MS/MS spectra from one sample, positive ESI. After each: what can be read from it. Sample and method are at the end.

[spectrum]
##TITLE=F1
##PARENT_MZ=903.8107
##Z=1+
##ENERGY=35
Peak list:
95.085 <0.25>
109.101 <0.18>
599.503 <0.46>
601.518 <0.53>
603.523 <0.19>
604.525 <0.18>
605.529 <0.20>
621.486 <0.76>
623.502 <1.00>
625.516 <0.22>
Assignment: Small ions: 109.101 C8H13+, 95.085 C7H11+. The spectrum may be mixed. It comes off at 724 s.

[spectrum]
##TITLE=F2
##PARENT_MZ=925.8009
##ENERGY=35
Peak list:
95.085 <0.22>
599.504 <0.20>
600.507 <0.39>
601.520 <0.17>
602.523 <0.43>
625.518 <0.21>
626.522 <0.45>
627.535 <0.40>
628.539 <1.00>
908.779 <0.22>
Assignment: Small ions: 95.085 C7H11+. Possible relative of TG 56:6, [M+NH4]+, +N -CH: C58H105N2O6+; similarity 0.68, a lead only. It comes off at 724 s.

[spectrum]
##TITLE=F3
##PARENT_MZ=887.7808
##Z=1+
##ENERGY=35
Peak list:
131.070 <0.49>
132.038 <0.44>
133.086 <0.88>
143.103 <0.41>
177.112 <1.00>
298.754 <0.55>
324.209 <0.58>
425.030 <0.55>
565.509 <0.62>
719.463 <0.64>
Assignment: Composition C55H103N2O6+; not identified further. Another ion of the same compound would help confirm this. The spectrum may be mixed. It comes off at 726 s.

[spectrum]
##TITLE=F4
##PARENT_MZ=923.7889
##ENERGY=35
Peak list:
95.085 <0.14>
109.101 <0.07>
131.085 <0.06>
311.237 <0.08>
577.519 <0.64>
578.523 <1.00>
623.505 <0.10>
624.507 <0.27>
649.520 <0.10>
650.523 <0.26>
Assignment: Composition C59H104NO6+; not identified further. What was isolated is the M+1 isotope of that ion. It comes off at 727 s.

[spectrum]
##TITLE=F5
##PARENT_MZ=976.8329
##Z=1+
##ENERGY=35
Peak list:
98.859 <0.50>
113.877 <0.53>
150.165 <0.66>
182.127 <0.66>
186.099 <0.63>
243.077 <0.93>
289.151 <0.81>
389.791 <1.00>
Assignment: Ion formula probably C63H110NO6+. Much of the strong signal is not assigned to this ion. It comes off at 729 s.

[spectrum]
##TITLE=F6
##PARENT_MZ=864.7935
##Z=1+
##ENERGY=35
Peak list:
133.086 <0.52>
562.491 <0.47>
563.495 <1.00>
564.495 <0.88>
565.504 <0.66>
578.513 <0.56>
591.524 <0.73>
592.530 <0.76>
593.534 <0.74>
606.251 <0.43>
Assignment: Composition C54H104NO6+; not identified further. What was isolated is the M+2 isotope of that ion. It comes off at 730 s.

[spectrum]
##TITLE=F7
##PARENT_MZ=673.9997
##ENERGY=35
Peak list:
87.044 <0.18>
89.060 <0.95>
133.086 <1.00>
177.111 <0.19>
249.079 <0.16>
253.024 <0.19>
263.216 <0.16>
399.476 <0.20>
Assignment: Small ions: 89.060 C4H9O2+, 87.044 C4H7O2+. Possible markers: 89.060 (polyethylene glycol unit). It comes off at 730 s.

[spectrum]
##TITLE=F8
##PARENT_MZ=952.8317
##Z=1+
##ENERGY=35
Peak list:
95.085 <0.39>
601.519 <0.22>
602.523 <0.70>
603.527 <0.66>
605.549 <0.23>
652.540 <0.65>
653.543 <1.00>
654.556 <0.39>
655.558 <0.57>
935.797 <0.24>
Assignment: Ion formula probably C61H110NO6+. It comes off at 733 s.

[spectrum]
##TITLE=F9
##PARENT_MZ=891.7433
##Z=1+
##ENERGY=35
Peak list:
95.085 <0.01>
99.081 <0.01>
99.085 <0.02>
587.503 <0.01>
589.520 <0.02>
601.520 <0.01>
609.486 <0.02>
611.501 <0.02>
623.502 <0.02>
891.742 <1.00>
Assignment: Ion formula probably C56H100NaO6+. It comes off at 734 s.
Peaks:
- 95.085 C7H11+
- 99.081 C6H11O+
- 589.520 C38H69O4+
- 601.520 C39H69O4+
- 891.742 C56H100NaO6+ (precursor)

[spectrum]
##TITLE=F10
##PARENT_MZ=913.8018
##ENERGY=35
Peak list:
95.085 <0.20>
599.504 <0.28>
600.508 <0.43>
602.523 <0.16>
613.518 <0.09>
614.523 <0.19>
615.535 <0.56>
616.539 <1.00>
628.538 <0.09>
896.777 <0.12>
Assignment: Ion formula probably C57H105N2O6+. Another ion of the same compound would help confirm this. It comes off at 735 s.
Peaks:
- 95.085 C7H11+
- 599.504 C39H67O4+
- 613.518 C40H69O4+
- 615.535 C40H71O4+

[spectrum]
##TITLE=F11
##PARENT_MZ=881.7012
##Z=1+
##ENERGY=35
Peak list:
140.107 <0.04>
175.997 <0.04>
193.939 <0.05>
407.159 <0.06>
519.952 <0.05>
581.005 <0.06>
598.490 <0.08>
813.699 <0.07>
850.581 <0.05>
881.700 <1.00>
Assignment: Ion formula probably C54H98KO6+. Another ion of the same compound would help confirm this. It comes off at 735 s.

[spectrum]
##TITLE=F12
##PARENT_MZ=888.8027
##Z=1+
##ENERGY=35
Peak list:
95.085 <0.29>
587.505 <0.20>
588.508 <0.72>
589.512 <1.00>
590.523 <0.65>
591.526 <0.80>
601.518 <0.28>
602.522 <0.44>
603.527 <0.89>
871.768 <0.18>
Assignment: Composition C56H106NO6+; not identified further. It comes off at 735 s.

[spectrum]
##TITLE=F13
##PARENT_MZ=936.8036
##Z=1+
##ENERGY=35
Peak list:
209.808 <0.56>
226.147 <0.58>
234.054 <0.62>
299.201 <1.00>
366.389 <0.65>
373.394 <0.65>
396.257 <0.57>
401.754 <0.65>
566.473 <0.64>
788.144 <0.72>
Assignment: Ion formula probably C60H106NO6+. A better scan would help confirm this. It comes off at 736 s.

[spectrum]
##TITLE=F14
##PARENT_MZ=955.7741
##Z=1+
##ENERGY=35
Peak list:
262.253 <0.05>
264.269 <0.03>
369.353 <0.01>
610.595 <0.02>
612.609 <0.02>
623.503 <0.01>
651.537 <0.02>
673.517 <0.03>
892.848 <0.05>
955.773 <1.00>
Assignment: Ion formula probably C61H104NaO6+. The spectrum may be mixed. It comes off at 736 s.

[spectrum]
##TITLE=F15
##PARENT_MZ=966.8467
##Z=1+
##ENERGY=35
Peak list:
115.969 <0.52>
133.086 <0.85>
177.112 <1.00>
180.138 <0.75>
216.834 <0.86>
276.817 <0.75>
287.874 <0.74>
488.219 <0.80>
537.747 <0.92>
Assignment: Ion formula probably C62H112NO6+. A better scan would help confirm this. It comes off at 737 s.

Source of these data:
Sample origin: Homo sapiens
MS platform: Obitrap ID-X Tribrid
Sample: method: reversed-phase C18, positive ESI, lipidomics; material: tibial bone; time: 2-10 days (fresh, pre-placement); decomposition stage: Fresh; clinical group: deceased body donor
Data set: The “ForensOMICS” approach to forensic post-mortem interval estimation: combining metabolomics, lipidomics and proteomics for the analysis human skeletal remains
